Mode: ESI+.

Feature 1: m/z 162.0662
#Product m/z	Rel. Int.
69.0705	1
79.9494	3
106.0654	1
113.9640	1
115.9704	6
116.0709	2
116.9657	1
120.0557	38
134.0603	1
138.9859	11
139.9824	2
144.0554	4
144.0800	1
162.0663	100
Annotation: Likely formula C8H7N3O ([M+H]+, ion C8H8N3O+). RT 45 s.
Peak formulas, by exact mass: 162.0663 C8H8N3O+ precursor | 144.0554 C8H6N3+ | 120.0557 C6H6N3+
Structure candidates for C8H7N3O [M+H]+, most likely first: 1-(2H-pyrazolo[3,4-b]pyridin-3-yl)ethanone, CC(=O)c1[nH]nc2ncccc12: 9% | 4-Acetylimidazo[4,5-c]pyridine, CC(=O)c1nccc2nc[nH]c12: 4% | something else: 87%

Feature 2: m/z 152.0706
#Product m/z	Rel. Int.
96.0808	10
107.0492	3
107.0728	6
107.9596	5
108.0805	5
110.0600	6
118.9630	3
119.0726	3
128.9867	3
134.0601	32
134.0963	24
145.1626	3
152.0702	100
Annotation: Likely formula C8H9NO2 ([M+H]+, ion C8H10NO2+). RT 50 s.
Peak formulas, by exact mass: 152.0702 C8H10NO2+ precursor | 134.0601 C8H8NO+ | 110.0600 C6H8NO+ | 108.0805 C7H10N+ | 107.0728 C7H9N+• | 107.0492 C7H7O+ | 96.0808 C6H10N+

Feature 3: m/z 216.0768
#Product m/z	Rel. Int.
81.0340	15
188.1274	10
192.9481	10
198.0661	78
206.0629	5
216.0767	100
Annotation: Likely formula C11H9N3O2 ([M+H]+, ion C11H10N3O2+). RT 53 s.
Peak formulas, by exact mass: 216.0767 C11H10N3O2+ precursor | 198.0661 C11H8N3O+ | 81.0340 C5H5O+
Structure candidates for C11H9N3O2 [M+H]+, most likely first: Pirquinozol, O=c1[nH]c2ccccc2c2cc(CO)nn12: 15% | O=C(Nc1ccccc1O)c1cccnn1 (in silico): 4% | N-(3-hydroxy-2-pyridinyl)pyridine-3-carboxamide, O=C(Nc1ncccc1O)c1cccnc1: 3% | something else: 78%

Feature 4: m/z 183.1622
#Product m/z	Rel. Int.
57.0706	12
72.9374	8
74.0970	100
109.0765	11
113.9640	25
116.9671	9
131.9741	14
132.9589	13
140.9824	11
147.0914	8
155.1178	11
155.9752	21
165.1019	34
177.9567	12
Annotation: Low-mass fragments fit 109.0765 C6H9N2+, 74.0970 C4H12N+. RT 57 s.

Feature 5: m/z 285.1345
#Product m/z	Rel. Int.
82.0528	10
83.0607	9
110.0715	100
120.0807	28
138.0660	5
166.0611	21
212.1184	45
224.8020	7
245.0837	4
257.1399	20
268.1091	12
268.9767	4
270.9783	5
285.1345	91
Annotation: Likely CYCLO(-HIS-PHE), O=C1NC(Cc2cnc[nH]2)C(=O)NC1Cc1ccccc1 or a close isomer (C15H16N4O2, [M+H]+). RT 58 s.
Peak formulas, by exact mass: 285.1345 C15H17N4O2+ precursor | 268.1091 C15H14N3O2+ | 257.1399 C14H17N4O+ | 212.1184 C13H14N3+ | 166.0611 C7H8N3O2+ | 138.0660 C6H8N3O+ | 120.0807 C8H10N+ | 110.0715 C5H8N3+ | 83.0607 C4H7N2+
Structure candidates, most likely first: CYCLO(-HIS-PHE), O=C1NC(Cc2cnc[nH]2)C(=O)NC1Cc1ccccc1 as [M+H]+: 71% | Phe-his, NC(Cc1ccccc1)C(=O)NC(Cc1cnc[nH]1)C(=O)O as [M+H-H2O]+: 9% | something else: 20%

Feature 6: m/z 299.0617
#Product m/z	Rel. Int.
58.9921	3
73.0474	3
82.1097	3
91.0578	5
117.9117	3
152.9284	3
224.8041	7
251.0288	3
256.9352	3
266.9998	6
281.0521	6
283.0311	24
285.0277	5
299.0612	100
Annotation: Reads as metal adduct ion. RT 59 s.

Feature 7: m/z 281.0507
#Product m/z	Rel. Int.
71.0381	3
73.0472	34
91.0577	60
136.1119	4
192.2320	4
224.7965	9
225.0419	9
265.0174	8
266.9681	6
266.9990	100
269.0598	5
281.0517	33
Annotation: Reads as siloxane background ion. RT 64 s.

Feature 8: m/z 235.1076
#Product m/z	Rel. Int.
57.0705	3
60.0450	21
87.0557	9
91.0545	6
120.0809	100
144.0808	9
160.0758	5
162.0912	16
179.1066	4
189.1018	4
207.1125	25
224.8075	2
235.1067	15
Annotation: Tentatively CYCLO(-PHE-SER), O=C1NC(Cc2ccccc2)C(=O)NC1CO or a related isomer (C12H14N2O3, [M+H]+). Class: Carboxylic acids and derivatives. RT 66 s.
Peak formulas, by exact mass: 235.1067 C12H15N2O3+ precursor | 207.1125 C11H15N2O2+ | 179.1066 C11H15O2+ | 162.0912 C10H12NO+ | 160.0758 C10H10NO+ | 144.0808 C10H10N+ | 120.0809 C8H10N+ | 91.0545 C7H7+ | 87.0557 C3H7N2O+ | 60.0450 C2H6NO+
Structure candidates, most likely first: CYCLO(-PHE-SER), O=C1NC(Cc2ccccc2)C(=O)NC1CO as [M+H]+: 62% | Ser-phe, NC(CO)C(=O)NC(Cc1ccccc1)C(=O)O as [M+H-H2O]+: 6% | something else: 32%

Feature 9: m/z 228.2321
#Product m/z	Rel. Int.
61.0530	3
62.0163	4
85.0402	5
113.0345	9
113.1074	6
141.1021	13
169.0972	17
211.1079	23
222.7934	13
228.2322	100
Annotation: Unassigned. RT 66 s.

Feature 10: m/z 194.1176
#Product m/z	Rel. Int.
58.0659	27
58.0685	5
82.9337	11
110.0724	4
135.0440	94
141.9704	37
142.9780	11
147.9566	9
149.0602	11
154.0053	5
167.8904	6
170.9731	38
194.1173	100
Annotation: Likely formula C11H15NO2 ([M+H]+, ion C11H16NO2+). A better scan would help confirm this. RT 68 s.
Peak formulas, by exact mass: 194.1173 C11H16NO2+ precursor | 149.0602 C9H9O2+ | 135.0440 C8H7O2+ | 58.0659 C3H8N+

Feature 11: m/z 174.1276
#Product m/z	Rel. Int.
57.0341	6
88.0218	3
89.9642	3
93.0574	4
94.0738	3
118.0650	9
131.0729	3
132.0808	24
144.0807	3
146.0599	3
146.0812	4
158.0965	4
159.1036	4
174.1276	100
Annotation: Likely 2,2,4-Trimethyl-1,2-dihydroquinoline, CC1=CC(C)(C)Nc2ccccc21 (C12H15N, [M+H]+). RT 68 s.
Peak formulas, by exact mass: 174.1276 C12H16N+ precursor | 159.1036 C11H13N+• | 158.0965 C11H12N+ | 144.0807 C10H10N+ | 132.0808 C9H10N+ | 131.0729 C9H9N+• | 118.0650 C8H8N+ | 93.0574 C6H7N+•
Structure candidates for C12H15N [M+H]+, most likely first: 2,2,4-Trimethyl-1,2-dihydroquinoline, CC1=CC(C)(C)Nc2ccccc21: 74% | something else: 26%

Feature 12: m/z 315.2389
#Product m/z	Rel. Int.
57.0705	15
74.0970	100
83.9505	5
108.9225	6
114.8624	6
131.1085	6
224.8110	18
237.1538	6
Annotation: Low-mass fragments fit 74.0970 C4H12N+. Tentative formulas, best first: C15H31N4O3+ (33% of fragment height). RT 71 s.

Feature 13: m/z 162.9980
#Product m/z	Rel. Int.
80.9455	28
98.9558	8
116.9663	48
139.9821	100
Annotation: Reads as inorganic or metal-containing ion. RT 71 s.

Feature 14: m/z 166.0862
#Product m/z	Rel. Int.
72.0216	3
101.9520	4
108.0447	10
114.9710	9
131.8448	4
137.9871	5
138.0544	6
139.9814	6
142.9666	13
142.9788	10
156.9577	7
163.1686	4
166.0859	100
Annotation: Composition C9H12NO2+; not identified further. A better scan would help confirm this. RT 76 s.

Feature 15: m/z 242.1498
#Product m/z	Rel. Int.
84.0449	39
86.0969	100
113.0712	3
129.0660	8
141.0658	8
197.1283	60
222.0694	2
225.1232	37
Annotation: Tentatively CC(C)CC1NC(=O)C(CCC(N)=O)NC1=O or a related isomer (C11H19N3O3, [M+H]+). Class: Carboxylic acids and derivatives. RT 77 s.
Peak formulas, by exact mass: 225.1232 C11H17N2O3+ | 197.1283 C10H17N2O2+ | 141.0658 C6H9N2O2+ | 129.0660 C5H9N2O2+ | 86.0969 C5H12N+ | 84.0449 C4H6NO+
Structure candidates for C11H19N3O3 [M+H]+, most likely first: CC(C)CC1NC(=O)C(CCC(N)=O)NC1=O: 64% | 3-(5-butan-2-yl-3,6-dioxopiperazin-2-yl)propanamide, CCC(C)C1NC(=O)C(CCC(N)=O)NC1=O (in silico): 3% | something else: 33%

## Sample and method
Organism: Escherichia coli
Acquired on: Q Exactive HF
Study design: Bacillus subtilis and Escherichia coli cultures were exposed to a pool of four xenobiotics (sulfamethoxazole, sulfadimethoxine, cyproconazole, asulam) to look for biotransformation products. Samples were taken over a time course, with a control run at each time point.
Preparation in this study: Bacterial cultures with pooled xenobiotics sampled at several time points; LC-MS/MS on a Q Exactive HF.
Run details: time: time point 4; method: Q Exactive HF
Data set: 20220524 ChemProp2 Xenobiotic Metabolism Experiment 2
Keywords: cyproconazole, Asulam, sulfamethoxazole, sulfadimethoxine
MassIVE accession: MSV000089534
